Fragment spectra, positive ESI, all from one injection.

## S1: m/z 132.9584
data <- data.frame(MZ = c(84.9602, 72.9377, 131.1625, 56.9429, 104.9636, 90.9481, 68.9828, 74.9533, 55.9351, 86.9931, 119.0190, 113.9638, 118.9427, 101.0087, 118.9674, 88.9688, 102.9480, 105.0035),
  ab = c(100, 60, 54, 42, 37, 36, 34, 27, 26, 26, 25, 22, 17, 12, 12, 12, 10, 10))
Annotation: Likely inorganic or metal-containing ion. Elutes at 16.7 min.

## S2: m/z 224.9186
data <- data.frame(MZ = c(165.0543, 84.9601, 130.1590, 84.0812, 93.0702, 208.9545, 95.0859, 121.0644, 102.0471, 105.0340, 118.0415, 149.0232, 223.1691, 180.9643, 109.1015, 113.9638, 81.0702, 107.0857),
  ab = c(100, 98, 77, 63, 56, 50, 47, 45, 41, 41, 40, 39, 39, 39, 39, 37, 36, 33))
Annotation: Unknown. Elutes at 16.6 min.

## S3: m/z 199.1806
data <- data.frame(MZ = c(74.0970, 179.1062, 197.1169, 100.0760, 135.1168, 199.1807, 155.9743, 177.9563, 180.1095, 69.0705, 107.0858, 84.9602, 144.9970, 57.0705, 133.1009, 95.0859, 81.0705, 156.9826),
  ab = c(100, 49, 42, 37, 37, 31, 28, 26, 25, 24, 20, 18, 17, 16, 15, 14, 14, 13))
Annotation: Tentative composition C11H23N2O+. This spectrum alone may not be enough to confirm it. Elutes at 16.7 min.
Annotated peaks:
  57.0705 C4H9+
  69.0705 C5H9+
  74.0970 C4H12N+
  81.0705 C6H9+
  95.0859 C7H11+
  100.0760 C5H10NO+ loss of C6H13N
  107.0858 C8H11+ loss of C3H12N2O
  135.1168 C10H15+ loss of CH8N2O
  199.1807 precursor
Structure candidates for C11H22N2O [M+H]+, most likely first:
  3-cyclohexyl-1,1-diethylurea, CCN(CC)C(=O)NC1CCCCC1 23%
  not listed 77%

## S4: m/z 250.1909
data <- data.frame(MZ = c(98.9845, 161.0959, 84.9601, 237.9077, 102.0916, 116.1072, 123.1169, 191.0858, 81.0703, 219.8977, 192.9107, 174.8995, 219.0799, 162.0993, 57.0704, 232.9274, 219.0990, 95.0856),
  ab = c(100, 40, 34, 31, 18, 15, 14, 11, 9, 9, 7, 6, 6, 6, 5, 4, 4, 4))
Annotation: By mass alone: 161.0959 C11H13O+, 123.1169 C9H15+, 116.1072 C6H14NO+, 102.0916 C5H12NO+, 81.0703 C6H9+. Elutes at 16.7 min.

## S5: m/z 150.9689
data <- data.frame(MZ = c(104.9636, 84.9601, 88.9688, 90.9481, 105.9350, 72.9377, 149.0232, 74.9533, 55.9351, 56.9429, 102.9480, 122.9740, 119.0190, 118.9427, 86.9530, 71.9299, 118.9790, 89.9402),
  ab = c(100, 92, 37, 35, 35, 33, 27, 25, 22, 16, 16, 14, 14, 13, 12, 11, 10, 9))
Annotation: Likely inorganic or metal-containing ion. Elutes at 16.7 min.

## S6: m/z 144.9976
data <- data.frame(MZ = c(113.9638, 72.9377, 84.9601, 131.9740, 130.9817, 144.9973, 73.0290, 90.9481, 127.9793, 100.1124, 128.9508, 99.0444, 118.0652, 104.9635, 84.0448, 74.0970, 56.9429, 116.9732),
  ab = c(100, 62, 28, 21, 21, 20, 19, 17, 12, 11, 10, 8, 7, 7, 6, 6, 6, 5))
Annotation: Likely inorganic or metal-containing ion. Elutes at 16.6 min.

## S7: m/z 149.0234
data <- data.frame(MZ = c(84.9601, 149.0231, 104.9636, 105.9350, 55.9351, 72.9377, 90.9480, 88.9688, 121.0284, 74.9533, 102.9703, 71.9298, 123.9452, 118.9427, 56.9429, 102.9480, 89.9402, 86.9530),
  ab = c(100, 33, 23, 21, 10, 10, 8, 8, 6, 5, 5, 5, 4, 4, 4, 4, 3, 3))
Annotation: Likely inorganic or metal-containing ion. Elutes at 16.7 min.

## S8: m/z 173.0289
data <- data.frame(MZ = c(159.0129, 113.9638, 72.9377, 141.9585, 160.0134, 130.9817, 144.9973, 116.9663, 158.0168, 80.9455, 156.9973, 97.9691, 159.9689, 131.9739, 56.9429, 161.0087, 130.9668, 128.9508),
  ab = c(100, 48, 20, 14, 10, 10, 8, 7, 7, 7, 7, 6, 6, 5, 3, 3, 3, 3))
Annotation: Likely inorganic or metal-containing ion. Elutes at 16.7 min.

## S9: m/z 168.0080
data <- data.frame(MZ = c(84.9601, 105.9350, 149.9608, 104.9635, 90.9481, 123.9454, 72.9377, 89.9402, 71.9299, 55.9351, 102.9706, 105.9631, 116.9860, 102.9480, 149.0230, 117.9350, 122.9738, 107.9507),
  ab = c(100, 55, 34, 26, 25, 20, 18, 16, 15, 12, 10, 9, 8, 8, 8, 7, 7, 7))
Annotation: Likely inorganic or metal-containing ion. Elutes at 16.6 min.

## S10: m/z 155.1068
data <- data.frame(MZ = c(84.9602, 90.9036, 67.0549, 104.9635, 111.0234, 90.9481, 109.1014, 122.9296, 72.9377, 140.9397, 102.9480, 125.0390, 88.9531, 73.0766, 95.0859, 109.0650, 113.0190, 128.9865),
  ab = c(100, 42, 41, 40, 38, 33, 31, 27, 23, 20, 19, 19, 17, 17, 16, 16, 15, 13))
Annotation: C9H15O2+; most likely C9H14O2 as [M+H]+. No structure assigned. Much of the strong signal is not assigned to this ion. Elutes at 16.7 min.

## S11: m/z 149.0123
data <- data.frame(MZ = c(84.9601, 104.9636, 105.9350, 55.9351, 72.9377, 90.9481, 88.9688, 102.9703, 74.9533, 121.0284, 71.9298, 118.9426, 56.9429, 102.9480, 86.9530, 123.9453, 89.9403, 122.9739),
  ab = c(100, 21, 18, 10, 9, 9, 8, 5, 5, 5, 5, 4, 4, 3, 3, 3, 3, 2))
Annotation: Likely inorganic or metal-containing ion. Elutes at 16.7 min.

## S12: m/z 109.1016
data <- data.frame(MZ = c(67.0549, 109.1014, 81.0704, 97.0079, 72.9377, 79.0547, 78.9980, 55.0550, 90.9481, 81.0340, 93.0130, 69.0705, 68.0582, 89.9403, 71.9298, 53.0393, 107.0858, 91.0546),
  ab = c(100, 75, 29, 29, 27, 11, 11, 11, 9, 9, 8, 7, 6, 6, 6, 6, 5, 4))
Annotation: Tentative composition C8H13+. Elutes at 16.7 min.
Annotated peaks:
  53.0393 C4H5+ loss of C4H8
  55.0550 C4H7+ loss of C4H6
  67.0549 C5H7+ loss of C3H6
  69.0705 C5H9+ loss of C3H4
  79.0547 C6H7+ loss of C2H6
  81.0704 C6H9+ loss of C2H4
  109.1014 precursor

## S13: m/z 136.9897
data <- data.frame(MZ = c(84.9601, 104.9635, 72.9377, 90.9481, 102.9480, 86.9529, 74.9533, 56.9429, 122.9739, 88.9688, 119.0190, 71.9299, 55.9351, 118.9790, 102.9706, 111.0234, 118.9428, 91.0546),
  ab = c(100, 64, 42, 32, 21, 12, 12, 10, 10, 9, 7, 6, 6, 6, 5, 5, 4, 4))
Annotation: Likely inorganic or metal-containing ion. Elutes at 16.7 min.

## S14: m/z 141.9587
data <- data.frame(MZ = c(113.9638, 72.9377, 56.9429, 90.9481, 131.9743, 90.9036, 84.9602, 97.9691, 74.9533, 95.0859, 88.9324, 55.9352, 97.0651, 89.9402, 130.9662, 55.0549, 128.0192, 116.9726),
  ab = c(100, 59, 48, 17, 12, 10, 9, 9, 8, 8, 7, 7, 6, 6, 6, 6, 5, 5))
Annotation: Likely inorganic or metal-containing ion. Elutes at 16.7 min.

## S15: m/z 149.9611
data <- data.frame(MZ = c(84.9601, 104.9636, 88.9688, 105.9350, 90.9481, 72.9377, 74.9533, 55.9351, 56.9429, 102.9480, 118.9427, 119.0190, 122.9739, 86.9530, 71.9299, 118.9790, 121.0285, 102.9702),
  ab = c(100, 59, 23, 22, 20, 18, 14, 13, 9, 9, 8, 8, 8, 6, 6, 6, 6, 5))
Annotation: Likely inorganic or metal-containing ion. Elutes at 16.7 min.

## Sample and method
Organism or sample type: Nelumbo nucifera
MS platform: Q Exactive
Study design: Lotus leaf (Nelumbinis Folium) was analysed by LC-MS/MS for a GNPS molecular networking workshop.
Method: Q Exactive
Material: leaf
Dataset: Workshop molecular network
Repository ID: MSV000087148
